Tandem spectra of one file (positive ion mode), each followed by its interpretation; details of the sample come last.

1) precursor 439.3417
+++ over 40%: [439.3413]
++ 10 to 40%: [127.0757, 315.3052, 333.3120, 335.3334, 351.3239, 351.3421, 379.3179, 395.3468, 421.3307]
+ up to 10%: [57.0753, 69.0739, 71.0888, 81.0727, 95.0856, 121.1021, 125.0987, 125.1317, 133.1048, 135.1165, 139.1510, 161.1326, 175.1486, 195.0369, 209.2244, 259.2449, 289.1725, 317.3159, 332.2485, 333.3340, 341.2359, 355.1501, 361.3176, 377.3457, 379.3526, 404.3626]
Ion formula probably C26H47O5+. Another ion of the same compound would help confirm this. Retention 240 s.

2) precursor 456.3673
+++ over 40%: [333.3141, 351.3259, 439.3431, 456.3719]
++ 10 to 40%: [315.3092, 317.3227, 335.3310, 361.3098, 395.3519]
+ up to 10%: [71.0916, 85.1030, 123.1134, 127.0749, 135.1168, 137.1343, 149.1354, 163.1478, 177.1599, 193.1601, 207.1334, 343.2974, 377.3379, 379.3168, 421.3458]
Ion formula probably C26H50NO5+. Another ion of the same compound would help confirm this. Retention 240 s.
Peak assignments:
- m/z 127.0749 C7H11O2+
- m/z 135.1168 C10H15+
- m/z 163.1478 C12H19+
- m/z 193.1601 C13H21O+
- m/z 317.3227 C23H41+
- m/z 335.3310 C23H43O+
- m/z 351.3259 C23H43O2+
- m/z 361.3098 C24H41O2+ loss of C2H9NO3
- m/z 395.3519 C25H47O3+ loss of CH3NO2
- m/z 439.3431 C26H47O5+ loss of NH3
- m/z 456.3719 precursor

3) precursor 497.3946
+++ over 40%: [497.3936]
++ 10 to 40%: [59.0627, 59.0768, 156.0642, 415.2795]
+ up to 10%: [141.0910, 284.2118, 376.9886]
Ion formula probably C28H53N2O5+. A better scan would help confirm this. Retention 241 s.

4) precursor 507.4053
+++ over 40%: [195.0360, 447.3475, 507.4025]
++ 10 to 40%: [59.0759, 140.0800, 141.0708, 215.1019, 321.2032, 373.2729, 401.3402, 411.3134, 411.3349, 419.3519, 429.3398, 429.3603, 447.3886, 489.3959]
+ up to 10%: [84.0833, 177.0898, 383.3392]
Ion formula probably C31H55O5+. A better scan would help confirm this. Retention 241 s.
Chance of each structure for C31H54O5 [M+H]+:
- methyl foveolate A, COC(=O)CCC1(C)C(C(C)(C)O)CCC2(C)C1CCC1C(C3(C)CCC(C(C)(C)O)O3)CCC12C (0.10)
- none of these (0.90)
Peak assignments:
- m/z 141.0708 C11H9+
- m/z 401.3402 C27H45O2+
- m/z 411.3134 C24H43O5+ loss of C7H12
- m/z 419.3519 C27H47O3+ loss of C4H8O2
- m/z 429.3603 C25H49O5+ loss of C6H6
- m/z 447.3475 C28H47O4+ loss of C3H8O
- m/z 489.3959 C31H53O4+ loss of H2O
- m/z 507.4025 precursor

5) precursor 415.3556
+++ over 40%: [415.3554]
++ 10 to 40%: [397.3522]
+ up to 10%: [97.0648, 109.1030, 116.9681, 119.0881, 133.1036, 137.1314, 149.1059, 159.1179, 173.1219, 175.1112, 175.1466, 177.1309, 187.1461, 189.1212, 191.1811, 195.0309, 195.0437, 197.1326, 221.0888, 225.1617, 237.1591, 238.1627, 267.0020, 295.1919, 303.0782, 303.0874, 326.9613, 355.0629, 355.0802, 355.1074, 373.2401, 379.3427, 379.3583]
Ion formula probably C28H47O2+. A better scan would help confirm this. Retention 242 s.

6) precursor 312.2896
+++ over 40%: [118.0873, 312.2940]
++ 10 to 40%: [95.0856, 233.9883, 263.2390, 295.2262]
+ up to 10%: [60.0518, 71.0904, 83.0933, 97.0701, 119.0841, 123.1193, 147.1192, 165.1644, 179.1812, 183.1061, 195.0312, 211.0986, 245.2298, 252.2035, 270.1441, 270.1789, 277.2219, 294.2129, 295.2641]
Small ions: 118.0873 C5H12NO2+, 95.0856 C7H11+. Ranked ion formulas (unconfirmed): C19H38NO2+, score 0.23. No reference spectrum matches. Retention 247 s.

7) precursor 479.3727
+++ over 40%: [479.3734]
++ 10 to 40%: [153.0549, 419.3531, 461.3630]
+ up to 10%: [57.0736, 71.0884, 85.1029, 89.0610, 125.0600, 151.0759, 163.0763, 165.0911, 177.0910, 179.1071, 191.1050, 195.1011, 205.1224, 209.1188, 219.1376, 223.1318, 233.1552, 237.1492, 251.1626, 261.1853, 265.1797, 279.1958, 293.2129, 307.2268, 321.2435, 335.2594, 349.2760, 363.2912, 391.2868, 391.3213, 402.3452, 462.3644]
Ion C29H51O5+, likely [M+H]+ of C29H50O5; structure open. Retention 248 s.
Peak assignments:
- m/z 125.0600 C7H9O2+
- m/z 151.0759 C9H11O2+
- m/z 153.0549 C8H9O3+
- m/z 163.0763 C10H11O2+
- m/z 165.0911 C10H13O2+
- m/z 177.0910 C11H13O2+
- m/z 179.1071 C11H15O2+
- m/z 195.1011 C11H15O3+
- m/z 205.1224 C13H17O2+
- m/z 209.1188 C12H17O3+
- m/z 219.1376 C14H19O2+
- m/z 233.1552 C15H21O2+
- m/z 237.1492 C14H21O3+
- m/z 261.1853 C17H25O2+
- m/z 265.1797 C16H25O3+
- m/z 279.1958 C17H27O3+
- m/z 293.2129 C18H29O3+
- m/z 307.2268 C19H31O3+
- m/z 321.2435 C20H33O3+
- m/z 335.2594 C21H35O3+
- m/z 349.2760 C22H37O3+
- m/z 363.2912 C23H39O3+
- m/z 391.2868 C24H39O4+ loss of C5H12O
- m/z 391.3213 C25H43O3+ loss of C4H8O2
- m/z 419.3531 C27H47O3+ loss of C2H4O2
- m/z 461.3630 C29H49O4+ loss of H2O
- m/z 479.3734 precursor

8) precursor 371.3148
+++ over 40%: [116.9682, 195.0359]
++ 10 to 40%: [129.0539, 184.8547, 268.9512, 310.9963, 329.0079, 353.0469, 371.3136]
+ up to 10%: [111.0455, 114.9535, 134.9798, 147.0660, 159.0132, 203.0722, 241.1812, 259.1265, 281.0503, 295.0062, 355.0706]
Ion formula C22H43O4+; adduct and structure open. A better scan would help confirm this. Much of the strong signal is not assigned to this ion. Retention 250 s.

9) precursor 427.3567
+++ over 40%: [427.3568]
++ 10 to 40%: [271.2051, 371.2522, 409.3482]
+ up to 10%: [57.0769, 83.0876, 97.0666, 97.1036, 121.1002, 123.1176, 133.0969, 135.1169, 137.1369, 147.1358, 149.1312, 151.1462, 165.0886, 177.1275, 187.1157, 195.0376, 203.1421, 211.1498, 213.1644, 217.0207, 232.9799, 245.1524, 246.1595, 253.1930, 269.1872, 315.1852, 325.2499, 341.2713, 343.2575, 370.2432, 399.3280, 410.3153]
Ion formula probably C29H47O2+. Another ion of the same compound would help confirm this. Retention 250 s.

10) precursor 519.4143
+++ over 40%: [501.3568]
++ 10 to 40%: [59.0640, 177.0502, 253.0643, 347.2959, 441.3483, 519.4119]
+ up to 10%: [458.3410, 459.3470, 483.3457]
Ion formula C31H55N2O4+; adduct and structure open. Another ion of the same compound would help confirm this. Retention 251 s.

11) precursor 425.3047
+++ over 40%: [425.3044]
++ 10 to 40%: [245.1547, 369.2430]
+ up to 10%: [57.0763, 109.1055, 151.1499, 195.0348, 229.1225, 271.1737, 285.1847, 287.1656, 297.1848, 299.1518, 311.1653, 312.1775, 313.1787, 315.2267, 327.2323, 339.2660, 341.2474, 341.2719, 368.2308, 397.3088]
Ion formula probably C28H41O3+. Retention 252 s.
Peak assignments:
- m/z 229.1225 C15H17O2+
- m/z 245.1547 C16H21O2+
- m/z 285.1847 C19H25O2+
- m/z 287.1656 C18H23O3+
- m/z 297.1848 C20H25O2+
- m/z 311.1653 C20H23O3+
- m/z 327.2323 C22H31O2+ loss of C6H10O
- m/z 341.2474 C23H33O2+ loss of C5H8O
- m/z 369.2430 C24H33O3+ loss of C4H8
- m/z 397.3088 C27H41O2+ loss of CO
- m/z 425.3044 precursor

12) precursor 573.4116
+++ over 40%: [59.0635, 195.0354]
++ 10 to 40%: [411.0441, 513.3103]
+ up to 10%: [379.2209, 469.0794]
Ion formula probably C33H58NaO6+. Another ion of the same compound would help confirm this. Retention 253 s.

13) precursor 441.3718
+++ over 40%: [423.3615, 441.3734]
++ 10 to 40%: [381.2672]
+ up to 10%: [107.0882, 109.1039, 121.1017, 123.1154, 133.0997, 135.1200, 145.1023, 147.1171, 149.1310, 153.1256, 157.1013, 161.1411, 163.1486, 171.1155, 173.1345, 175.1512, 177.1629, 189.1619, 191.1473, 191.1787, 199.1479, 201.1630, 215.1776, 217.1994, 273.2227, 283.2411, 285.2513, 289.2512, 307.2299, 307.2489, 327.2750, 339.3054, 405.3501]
Ion formula C30H49O2+; adduct and structure open. Retention 255 s.

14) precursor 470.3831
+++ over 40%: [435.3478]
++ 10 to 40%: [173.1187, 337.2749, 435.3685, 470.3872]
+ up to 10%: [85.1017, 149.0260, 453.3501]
Ion formula probably C27H52NO5+. Retention 256 s.
Peak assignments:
- m/z 85.1017 C6H13+
- m/z 337.2749 C21H37O3+
- m/z 435.3478 C27H47O4+ loss of H2O + NH3
- m/z 470.3872 precursor

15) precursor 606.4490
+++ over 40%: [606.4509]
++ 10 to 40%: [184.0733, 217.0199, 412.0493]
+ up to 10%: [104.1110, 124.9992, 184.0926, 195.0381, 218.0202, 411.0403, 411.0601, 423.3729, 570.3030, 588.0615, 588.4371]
Ion C32H65NO7P+, likely [M+H]+ of C32H64NO7P; structure open. Retention 257 s.

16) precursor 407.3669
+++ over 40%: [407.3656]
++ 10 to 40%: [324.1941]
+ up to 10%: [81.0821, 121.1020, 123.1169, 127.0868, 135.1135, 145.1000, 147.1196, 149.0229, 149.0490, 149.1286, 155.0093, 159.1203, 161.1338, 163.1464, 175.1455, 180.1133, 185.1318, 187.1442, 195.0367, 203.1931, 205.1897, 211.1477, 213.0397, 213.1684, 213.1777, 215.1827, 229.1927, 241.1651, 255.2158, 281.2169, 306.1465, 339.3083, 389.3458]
Small ions: 149.1286 C6H17N2O2+, 127.0868 C6H11N2O+, 123.1169 C9H15+, 121.1020 C9H13+. No confident formula. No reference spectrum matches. Retention 257 s.

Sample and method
Species named by the depositors: Homo sapiens/Rattus norvegicus
Method: QTOF positive mode
Project: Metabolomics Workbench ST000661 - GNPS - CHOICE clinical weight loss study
